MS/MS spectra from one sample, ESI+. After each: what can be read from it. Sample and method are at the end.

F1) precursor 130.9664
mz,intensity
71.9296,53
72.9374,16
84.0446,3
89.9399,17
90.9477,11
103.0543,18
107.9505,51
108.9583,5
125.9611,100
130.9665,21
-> Likely inorganic or metal-containing ion. Estimated probability 0.80. tR 3.4 min.

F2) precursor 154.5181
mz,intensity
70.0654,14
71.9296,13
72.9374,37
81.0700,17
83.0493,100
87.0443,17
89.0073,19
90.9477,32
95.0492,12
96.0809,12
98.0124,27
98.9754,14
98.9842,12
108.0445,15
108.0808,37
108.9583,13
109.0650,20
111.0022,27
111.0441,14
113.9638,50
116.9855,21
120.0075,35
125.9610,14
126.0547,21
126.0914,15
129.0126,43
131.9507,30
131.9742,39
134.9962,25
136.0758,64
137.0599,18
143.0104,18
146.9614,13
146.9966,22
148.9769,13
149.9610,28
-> No annotation. tR 3.2 min.

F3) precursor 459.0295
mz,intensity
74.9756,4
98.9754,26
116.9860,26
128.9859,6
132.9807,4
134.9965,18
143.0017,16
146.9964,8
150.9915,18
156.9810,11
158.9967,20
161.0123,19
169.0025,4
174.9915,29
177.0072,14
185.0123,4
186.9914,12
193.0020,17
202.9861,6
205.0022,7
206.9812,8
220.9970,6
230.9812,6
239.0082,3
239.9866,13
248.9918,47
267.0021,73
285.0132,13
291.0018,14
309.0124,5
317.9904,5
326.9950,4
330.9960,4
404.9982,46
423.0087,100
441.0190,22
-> Precursor loses H2O to 441.0190, 2 H2O to 423.0087, 3 H2O to 404.9982. tR 3.1 min.

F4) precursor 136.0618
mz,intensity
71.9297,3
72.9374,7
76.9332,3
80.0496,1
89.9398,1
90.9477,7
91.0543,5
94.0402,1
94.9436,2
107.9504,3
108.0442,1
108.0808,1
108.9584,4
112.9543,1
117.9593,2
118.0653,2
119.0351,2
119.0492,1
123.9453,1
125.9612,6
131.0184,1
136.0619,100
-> Best ion formula, uncertain: C5H6N5+. tR 3.2 min.

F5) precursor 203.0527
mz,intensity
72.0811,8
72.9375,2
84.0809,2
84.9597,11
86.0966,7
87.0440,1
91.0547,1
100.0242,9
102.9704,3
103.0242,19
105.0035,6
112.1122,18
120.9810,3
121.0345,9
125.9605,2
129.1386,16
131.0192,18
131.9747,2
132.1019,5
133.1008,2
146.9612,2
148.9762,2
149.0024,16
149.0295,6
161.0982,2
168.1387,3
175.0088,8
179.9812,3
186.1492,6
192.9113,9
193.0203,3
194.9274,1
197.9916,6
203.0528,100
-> Small ions: 91.0547 C7H7+, 87.0440 C4H7O2+. tR 2.9 min.

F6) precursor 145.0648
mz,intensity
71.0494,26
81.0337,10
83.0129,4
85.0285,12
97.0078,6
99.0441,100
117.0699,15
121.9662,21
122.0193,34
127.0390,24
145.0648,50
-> Best ion formula, uncertain: C10H9O+. This spectrum alone may not be enough to confirm it. Much of the strong signal is not assigned to this ion. tR 3.0 min.

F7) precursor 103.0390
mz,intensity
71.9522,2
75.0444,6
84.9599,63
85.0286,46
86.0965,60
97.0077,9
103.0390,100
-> Precursor loses H2O to 85.0286. Small ions: 85.0286 C4H5O2+, 75.0444 C3H7O2+. tR 3.0 min.

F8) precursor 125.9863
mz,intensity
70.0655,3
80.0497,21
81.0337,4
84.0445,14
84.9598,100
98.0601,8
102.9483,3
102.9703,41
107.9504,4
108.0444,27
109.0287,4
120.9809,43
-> Likely calcium adduct ion: CaC3H4NO2+. Estimated probability 0.65. tR 3.3 min.

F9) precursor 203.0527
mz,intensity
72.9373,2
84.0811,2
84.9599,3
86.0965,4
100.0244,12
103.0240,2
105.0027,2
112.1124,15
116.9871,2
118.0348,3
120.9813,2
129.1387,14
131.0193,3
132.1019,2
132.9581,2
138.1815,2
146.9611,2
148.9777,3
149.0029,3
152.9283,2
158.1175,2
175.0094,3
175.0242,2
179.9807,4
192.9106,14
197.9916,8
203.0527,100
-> Unassigned. tR 3.5 min.

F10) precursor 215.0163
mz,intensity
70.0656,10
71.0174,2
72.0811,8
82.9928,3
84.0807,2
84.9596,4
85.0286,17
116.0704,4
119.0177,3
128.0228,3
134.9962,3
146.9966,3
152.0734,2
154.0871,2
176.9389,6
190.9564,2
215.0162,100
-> Small ions: 85.0286 C4H5O2+. tR 3.3 min.

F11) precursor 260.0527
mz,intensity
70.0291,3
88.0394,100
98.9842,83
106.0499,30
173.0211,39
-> [M+H]+ of C6H14NO8P, probably glycero-3-phosphoserine, NC(COP(=O)(O)OCC(O)CO)C(=O)O. Class: Glycerophospholipids. Estimated probability 0.75. tR 3.3 min.
Fragment ions: 173.0211: C3H10O6P+ (loss of C3H5NO2); 106.0499: C3H8NO3+; 98.9842: H4O4P+; 88.0394: C3H6NO2+
Candidates for C6H14NO8P [M+H]+, with the chance of each: glycero-3-phosphoserine, NC(COP(=O)(O)OCC(O)CO)C(=O)O 0.75; NC(COP(=O)(O)OC(CO)CO)C(=O)O 0.05; not listed 0.20

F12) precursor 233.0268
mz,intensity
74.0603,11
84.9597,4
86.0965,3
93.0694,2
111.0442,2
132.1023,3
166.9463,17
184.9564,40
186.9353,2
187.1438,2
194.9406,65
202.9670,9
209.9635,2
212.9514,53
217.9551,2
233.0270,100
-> Likely inorganic or metal-containing ion. Estimated probability 0.80. tR 3.0 min.

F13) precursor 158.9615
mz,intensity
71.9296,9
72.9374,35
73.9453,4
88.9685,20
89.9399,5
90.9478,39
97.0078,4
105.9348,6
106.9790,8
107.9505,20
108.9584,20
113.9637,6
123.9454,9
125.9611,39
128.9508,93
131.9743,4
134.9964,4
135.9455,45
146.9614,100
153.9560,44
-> Likely inorganic or metal-containing ion. Estimated probability 0.80. tR 3.4 min.

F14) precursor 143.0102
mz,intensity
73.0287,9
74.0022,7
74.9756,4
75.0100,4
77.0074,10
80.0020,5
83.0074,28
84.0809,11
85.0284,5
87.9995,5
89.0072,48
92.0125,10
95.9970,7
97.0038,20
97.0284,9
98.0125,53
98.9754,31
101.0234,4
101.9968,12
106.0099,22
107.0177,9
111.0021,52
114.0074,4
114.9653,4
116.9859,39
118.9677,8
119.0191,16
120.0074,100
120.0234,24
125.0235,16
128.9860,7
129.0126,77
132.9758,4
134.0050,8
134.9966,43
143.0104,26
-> Precursor loses CH2O2 to 97.0038. tR 3.2 min.

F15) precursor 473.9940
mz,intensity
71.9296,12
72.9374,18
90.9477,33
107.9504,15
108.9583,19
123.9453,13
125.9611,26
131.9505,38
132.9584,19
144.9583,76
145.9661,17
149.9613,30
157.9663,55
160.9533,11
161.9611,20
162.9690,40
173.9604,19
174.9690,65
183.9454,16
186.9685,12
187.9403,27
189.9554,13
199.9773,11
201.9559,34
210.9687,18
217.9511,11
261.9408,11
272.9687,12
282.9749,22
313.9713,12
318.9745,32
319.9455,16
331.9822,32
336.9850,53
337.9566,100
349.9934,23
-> Likely inorganic or metal-containing ion. Estimated probability 0.80. tR 3.1 min.

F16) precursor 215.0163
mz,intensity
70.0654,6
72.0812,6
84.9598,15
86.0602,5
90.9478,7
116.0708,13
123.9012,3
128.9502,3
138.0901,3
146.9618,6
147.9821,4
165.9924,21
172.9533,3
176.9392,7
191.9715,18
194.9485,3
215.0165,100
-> Likely inorganic or metal-containing ion. This scan alone may not settle the call. Estimated probability 0.78. tR 2.9 min.

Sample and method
Species: Solanum lycopersicum
Acquired on: Q Exactive
Preparation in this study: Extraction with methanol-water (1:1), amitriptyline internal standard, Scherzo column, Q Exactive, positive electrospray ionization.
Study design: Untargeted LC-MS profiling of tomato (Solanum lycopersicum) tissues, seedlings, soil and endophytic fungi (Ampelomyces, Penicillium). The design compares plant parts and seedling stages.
Time: 3 days post planting
Method: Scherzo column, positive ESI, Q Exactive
Extract: methanol-water (1:1)
Material: Seedling
Project: Tomato Endophyte Positive Mode
